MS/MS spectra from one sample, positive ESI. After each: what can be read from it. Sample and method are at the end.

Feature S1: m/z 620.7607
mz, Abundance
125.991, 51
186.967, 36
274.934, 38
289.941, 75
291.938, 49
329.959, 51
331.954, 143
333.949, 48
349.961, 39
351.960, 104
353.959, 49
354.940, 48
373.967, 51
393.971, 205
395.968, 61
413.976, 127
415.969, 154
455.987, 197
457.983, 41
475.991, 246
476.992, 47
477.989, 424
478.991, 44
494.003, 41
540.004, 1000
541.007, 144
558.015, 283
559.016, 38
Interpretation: Likely inorganic or metal-containing ion. Eluted at 0.7 min.

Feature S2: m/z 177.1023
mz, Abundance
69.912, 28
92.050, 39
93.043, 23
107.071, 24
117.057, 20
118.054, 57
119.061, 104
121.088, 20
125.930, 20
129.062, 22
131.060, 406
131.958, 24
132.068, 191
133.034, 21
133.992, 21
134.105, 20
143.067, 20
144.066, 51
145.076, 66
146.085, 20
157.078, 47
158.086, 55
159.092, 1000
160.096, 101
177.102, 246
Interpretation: Ion C10H13N2O+, likely [M+H]+ of C10H12N2O; structure open. A better scan would help confirm this. Eluted at 0.8 min.
Ranked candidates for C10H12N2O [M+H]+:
3-(1H-benzimidazol-2-yl)propan-1-ol, OCCCc1nc2ccccc2[nH]1: 37%
something else: 63%
Assigned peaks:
177.102 precursor
159.092 C10H11N2+ (H2O lost)
145.076 C9H9N2+ (CH4O lost)
131.060 C8H7N2+ (C2H6O lost)
119.061 C7H7N2+ (C3H6O lost)

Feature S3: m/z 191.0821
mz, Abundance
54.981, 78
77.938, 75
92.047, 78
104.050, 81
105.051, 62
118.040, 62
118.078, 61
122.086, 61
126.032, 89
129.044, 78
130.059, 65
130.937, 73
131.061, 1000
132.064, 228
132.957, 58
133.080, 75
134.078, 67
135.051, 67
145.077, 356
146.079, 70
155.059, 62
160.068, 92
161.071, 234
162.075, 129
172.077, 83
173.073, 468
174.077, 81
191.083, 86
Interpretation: Tentatively Procodazole, O=C(O)CCc1nc2ccccc2[nH]1 (C10H10N2O2, [M+H]+). Class: Benzimidazoles. Eluted at 0.8 min.
Ranked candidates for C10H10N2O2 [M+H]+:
Procodazole, O=C(O)CCc1nc2ccccc2[nH]1: 61%
something else: 39%
Assigned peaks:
191.083 precursor
173.073 C10H9N2O+ (H2O lost)
161.071 C9H9N2O+ (CH2O lost)
155.059 C10H7N2+ (2 H2O lost)
145.077 C9H9N2+ (CH2O2 lost)
131.061 C8H7N2+ (C2H4O2 lost)
129.044 C8H5N2+ (C2H6O2 lost)
104.050 C7H6N+ (C3H5NO2 lost)

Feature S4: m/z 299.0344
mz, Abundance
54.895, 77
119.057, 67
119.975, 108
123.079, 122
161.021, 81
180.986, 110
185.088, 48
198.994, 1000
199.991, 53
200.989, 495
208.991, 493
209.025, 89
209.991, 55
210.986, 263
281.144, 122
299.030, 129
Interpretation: Ranked ion formulas (unconfirmed): C11H12ClN4O2S+, score 0.49. Eluted at 0.6 min.

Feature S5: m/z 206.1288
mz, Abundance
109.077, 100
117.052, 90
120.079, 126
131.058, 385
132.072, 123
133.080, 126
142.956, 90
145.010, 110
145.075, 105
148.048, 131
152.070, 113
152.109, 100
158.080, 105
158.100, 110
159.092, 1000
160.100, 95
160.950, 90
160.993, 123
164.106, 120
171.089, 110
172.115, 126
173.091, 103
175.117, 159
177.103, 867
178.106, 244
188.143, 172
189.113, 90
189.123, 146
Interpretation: Tentative composition C11H16N3O+. Eluted at 0.5 min.

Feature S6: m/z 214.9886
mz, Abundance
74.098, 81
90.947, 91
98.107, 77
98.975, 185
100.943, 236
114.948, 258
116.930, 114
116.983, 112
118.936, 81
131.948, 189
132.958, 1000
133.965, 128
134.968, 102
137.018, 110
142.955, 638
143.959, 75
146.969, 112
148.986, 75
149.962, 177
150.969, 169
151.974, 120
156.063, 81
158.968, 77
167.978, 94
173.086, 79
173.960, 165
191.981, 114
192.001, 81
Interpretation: Likely inorganic or metal-containing ion. A better scan would help confirm this. Eluted at 0.2 min.

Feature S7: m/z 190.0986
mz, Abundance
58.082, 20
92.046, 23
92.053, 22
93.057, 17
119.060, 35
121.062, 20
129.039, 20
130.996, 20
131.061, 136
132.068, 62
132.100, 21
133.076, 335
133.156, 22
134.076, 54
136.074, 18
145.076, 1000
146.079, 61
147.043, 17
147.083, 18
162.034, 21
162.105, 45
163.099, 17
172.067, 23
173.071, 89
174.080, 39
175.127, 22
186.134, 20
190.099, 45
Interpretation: Ion C10H12N3O+, likely [M+H]+ of C10H11N3O; structure open. Eluted at 0.6 min.
Assigned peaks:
190.099 precursor
173.071 C10H9N2O+ (NH3 lost)
145.076 C9H9N2+ (CH3NO lost)
133.076 C8H9N2+ (C2H3NO lost)
131.061 C8H7N2+ (C2H5NO lost)

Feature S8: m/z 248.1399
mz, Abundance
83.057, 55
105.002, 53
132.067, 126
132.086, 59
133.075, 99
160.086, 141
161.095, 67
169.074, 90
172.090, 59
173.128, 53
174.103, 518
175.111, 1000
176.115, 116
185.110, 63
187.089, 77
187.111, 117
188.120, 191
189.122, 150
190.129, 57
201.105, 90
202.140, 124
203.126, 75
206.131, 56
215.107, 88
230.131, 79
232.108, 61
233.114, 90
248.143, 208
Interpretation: Tentative composition C13H18N3O2+. Eluted at 1.0 min.
Assigned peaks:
232.108 C12H14N3O2+ (CH4 lost)
230.131 C13H16N3O+ (H2O lost)
175.111 C12H15O+ (CH3N3O lost)
174.103 C10H12N3+ (C3H6O2 lost)
169.074 C11H9N2+ (C2H9NO2 lost)
160.086 C9H10N3+ (C4H8O2 lost)
133.075 C8H9N2+

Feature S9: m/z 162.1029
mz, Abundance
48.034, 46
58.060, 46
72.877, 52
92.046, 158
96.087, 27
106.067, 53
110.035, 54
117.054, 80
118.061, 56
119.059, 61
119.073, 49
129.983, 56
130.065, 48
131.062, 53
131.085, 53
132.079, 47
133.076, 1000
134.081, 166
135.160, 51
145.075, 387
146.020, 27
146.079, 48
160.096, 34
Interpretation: Tentatively 2-(1H-benzimidazol-2-yl)ethanamine, NCCc1nc2ccccc2[nH]1 (C9H11N3, [M+H]+). A better scan would help confirm this. Eluted at 0.4 min.
Ranked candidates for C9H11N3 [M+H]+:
2-(1H-benzimidazol-2-yl)ethanamine, NCCc1nc2ccccc2[nH]1: 60%
something else: 40%
Assigned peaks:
145.075 C9H9N2+ (NH3 lost)
133.076 C8H9N2+ (CH3N lost)
119.059 C7H7N2+ (C2H5N lost)

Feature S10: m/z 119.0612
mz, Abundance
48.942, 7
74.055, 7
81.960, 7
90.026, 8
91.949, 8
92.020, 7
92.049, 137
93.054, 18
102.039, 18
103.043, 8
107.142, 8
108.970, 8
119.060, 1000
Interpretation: Ion C7H7N2+, likely [M+H]+ of C7H6N2; structure open. A better scan would help confirm this. Eluted at 0.6 min.
Assigned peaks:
119.060 precursor
92.049 C6H6N+ (HCN lost)

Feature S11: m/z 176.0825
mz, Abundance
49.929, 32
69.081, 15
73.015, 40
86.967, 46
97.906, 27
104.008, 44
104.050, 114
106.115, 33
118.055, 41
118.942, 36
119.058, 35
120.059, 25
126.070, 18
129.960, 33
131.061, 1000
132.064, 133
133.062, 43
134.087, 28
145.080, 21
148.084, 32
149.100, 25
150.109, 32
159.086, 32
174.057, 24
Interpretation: Ion C9H10N3O+, likely [M+H]+ of C9H9N3O; structure open. A better scan would help confirm this. Eluted at 0.6 min.
Ranked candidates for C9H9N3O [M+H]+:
N-(1H-benzimidazol-2-ylmethyl)formamide, O=CNCc1nc2ccccc2[nH]1: 41%
N-(2H-quinazolin-3-yl)formamide, O=CNN1C=c2ccccc2=NC1: 4%
something else: 55%
Assigned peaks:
131.061 C8H7N2+ (CH3NO lost)
104.050 C7H6N+ (C2H4N2O lost)

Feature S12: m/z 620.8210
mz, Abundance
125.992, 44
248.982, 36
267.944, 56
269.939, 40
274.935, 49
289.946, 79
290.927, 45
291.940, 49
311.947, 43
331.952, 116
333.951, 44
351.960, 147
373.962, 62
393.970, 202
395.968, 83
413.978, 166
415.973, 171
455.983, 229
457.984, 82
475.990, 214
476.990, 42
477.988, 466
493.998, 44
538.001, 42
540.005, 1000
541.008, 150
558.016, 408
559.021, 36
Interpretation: Likely inorganic or metal-containing ion. Eluted at 0.7 min.

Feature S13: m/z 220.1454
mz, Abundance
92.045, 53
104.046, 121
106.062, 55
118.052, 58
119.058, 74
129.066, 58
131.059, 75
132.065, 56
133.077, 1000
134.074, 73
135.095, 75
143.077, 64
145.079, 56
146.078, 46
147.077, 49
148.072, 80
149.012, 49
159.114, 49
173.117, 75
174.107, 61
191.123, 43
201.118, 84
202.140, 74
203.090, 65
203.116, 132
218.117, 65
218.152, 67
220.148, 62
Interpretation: Ion C12H18N3O+, likely [M+H]+ of C12H17N3O; structure open. A better scan would help confirm this. Eluted at 0.7 min.
Ranked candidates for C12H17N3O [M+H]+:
Cimaterol, CC(C)NCC(O)c1ccc(N)c(C#N)c1: 11%
something else: 89%
Assigned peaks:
203.116 C12H15N2O+ (NH3 lost)
133.077 C8H9N2+ (C4H9NO lost)
131.059 C8H7N2+ (C4H11NO lost)

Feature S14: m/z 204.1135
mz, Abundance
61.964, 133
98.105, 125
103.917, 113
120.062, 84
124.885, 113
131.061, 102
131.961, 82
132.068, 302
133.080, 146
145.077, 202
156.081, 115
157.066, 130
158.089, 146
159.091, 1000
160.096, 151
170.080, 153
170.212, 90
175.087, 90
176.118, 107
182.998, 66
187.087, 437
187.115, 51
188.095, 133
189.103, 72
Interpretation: Ion C11H14N3O+, likely [M+H]+ of C11H13N3O; structure open. Eluted at 0.8 min.
Assigned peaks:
187.087 C11H11N2O+ (NH3 lost)
176.118 C10H14N3+ (CO lost)
175.087 C10H11N2O+ (CH3N lost)
159.091 C10H11N2+ (CH3NO lost)
145.077 C9H9N2+ (C2H5NO lost)
131.061 C8H7N2+ (C3H7NO lost)

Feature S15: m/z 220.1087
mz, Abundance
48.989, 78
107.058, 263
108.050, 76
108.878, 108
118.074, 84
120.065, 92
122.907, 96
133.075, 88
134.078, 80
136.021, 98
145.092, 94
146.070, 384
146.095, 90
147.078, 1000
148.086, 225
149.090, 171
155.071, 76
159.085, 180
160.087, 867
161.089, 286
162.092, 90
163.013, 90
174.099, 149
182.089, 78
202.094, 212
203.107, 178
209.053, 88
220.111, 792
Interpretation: Ion C11H14N3O2+, likely [M+H]+ of C11H13N3O2; structure open. A better scan would help confirm this. Eluted at 0.6 min.
Assigned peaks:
160.087 C9H10N3+ (C2H4O2 lost)
148.086 C8H10N3+ (C3H4O2 lost)
146.095 C10H12N+ (CH2N2O2 lost)
146.070 C8H8N3+ (C3H6O2 lost)
133.075 C8H9N2+ (C3H5NO2 lost)

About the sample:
MS platform: impact
Preparation in this study: Sea surface water extracted on C18 or carbon solid phase; aerosol collected as sea spray; injections of 5-20 uL; reversed-phase LC on Bruker maXis Impact QTOF.
Sample: extract: carbon solid-phase filter; material: sea surface water; method: injection 20 uL
Study: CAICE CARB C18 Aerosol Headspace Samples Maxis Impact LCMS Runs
